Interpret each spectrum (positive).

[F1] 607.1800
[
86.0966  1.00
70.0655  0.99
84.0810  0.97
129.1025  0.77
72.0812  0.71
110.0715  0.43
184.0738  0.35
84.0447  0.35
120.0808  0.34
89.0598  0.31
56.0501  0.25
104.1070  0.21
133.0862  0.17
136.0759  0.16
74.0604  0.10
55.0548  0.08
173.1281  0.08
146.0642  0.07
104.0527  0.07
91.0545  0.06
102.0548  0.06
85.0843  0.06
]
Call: By mass alone: 129.1025 C6H13N2O+, 120.0808 C8H10N+, 110.0715 C5H8N3+, 86.0966 C5H12N+, 84.0810 C5H10N+, 84.0447 C4H6NO+, 72.0812 C4H10N+, 70.0655 C4H8N+. Possible markers: 120.0808 (phenylalanine immonium), 110.0715 (histidine immonium), 84.0810 (lysine or pipecolate immonium). No confident formula. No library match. Eluted at 212 s.

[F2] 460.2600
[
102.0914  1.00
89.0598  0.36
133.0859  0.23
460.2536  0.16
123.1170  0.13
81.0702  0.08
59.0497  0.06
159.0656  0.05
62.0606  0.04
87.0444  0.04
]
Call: By mass alone: 159.0656 C7H11O4+, 133.0859 C6H13O3+, 123.1170 C9H15+, 102.0914 C5H12NO+, 89.0598 C4H9O2+, 81.0702 C6H9+, 59.0497 C3H7O+. Possible markers: 133.0859 (polyethylene glycol unit), 89.0598 (polyethylene glycol unit). No confident formula. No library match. Eluted at 181 s.

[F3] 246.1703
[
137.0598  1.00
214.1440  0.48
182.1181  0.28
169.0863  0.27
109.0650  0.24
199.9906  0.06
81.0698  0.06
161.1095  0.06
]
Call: Losses from the precursor: CH4O to 214.1440. Ion formula probably C12H24NO4+. Eluted at 153 s.

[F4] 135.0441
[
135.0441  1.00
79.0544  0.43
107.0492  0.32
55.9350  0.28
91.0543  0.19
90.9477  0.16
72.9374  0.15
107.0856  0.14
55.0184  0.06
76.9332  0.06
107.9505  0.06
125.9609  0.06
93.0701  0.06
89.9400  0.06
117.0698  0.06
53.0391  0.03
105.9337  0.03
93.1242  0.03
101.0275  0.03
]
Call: Losses from the precursor: CO to 107.0492, CO2 to 91.0543. Ion formula C8H7O2+; adduct and structure open. Eluted at 143 s.

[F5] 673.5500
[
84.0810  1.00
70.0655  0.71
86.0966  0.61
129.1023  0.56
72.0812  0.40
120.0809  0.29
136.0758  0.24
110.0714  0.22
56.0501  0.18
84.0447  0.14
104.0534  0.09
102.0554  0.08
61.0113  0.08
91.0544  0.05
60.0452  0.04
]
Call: By mass alone: 136.0758 C8H10NO+, 129.1023 C6H13N2O+, 120.0809 C8H10N+, 110.0714 C5H8N3+, 86.0966 C5H12N+, 84.0810 C5H10N+, 72.0812 C4H10N+, 70.0655 C4H8N+. Possible markers: 136.0758 (tyrosine immonium), 120.0809 (phenylalanine immonium), 110.0714 (histidine immonium). No confident formula. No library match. Eluted at 213 s.

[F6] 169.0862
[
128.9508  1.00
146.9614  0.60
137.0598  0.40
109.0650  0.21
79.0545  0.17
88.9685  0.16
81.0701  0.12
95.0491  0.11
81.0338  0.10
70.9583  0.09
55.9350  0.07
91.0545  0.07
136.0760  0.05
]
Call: Losses from the precursor: CH4O to 137.0598, C2H4O2 to 109.0650. Ion formula probably C9H13O3+. Some main peaks are unassigned, so the spectrum may be mixed. Eluted at 153 s.

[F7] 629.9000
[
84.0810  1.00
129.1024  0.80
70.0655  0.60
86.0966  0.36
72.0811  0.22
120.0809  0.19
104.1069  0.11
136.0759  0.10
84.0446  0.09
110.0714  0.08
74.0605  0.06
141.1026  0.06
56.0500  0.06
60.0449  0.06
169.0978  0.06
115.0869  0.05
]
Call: By mass alone: 136.0759 C8H10NO+, 129.1024 C6H13N2O+, 120.0809 C8H10N+, 104.1069 C5H14NO+, 86.0966 C5H12N+, 84.0810 C5H10N+, 72.0811 C4H10N+, 70.0655 C4H8N+. Possible markers: 120.0809 (phenylalanine immonium), 86.0966 (leucine or isoleucine immonium), 84.0810 (lysine or pipecolate immonium). No confident formula. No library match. Eluted at 213 s.

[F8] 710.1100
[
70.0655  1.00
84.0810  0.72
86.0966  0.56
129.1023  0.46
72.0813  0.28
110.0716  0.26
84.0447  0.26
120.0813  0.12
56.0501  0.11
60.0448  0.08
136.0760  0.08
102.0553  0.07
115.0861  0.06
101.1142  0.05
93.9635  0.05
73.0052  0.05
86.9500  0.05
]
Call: By mass alone: 129.1023 C6H13N2O+, 120.0813 C8H10N+, 110.0716 C5H8N3+, 86.0966 C5H12N+, 84.0810 C5H10N+, 84.0447 C4H6NO+, 72.0813 C4H10N+, 70.0655 C4H8N+. Possible markers: 110.0716 (histidine immonium), 86.0966 (leucine or isoleucine immonium), 84.0810 (lysine or pipecolate immonium). No confident formula. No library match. Eluted at 203 s.

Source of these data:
Sample origin: Mus musculus
Acquired on: Q Exactive
Preparation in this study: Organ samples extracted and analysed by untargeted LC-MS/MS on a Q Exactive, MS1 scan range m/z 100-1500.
Sex: female
Material: thymus
Title: ABX 3D Mouse Plates 22-28
Keywords: 3DMouse
MassIVE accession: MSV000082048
